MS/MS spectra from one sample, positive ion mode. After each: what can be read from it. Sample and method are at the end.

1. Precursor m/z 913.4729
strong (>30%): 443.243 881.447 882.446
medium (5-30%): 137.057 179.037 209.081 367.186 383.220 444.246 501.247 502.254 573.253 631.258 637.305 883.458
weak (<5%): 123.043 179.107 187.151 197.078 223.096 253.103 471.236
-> Mass differences fit CH2O to 883.458, CH4O to 881.447. Elutes at 367 s.

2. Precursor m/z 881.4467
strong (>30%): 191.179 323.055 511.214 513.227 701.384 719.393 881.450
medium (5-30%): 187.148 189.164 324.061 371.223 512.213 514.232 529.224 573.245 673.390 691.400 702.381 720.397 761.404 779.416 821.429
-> Mass differences fit C6H10O5 to 719.393, C6H12O6 to 701.384. Elutes at 369 s.

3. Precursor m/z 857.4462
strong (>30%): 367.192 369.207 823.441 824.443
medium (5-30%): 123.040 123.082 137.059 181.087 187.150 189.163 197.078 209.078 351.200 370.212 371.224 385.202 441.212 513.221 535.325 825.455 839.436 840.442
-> Ion formula probably C50H65O12+. This scan alone may not settle the call. Elutes at 388 s.

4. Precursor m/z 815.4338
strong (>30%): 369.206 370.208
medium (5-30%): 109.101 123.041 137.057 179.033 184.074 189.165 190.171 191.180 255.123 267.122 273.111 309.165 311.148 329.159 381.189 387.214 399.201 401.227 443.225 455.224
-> Fragments with one fitting formula: 109.101 C8H13+. Elutes at 390 s.

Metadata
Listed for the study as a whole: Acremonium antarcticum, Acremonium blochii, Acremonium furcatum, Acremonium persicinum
MS platform: impact HD
Preparation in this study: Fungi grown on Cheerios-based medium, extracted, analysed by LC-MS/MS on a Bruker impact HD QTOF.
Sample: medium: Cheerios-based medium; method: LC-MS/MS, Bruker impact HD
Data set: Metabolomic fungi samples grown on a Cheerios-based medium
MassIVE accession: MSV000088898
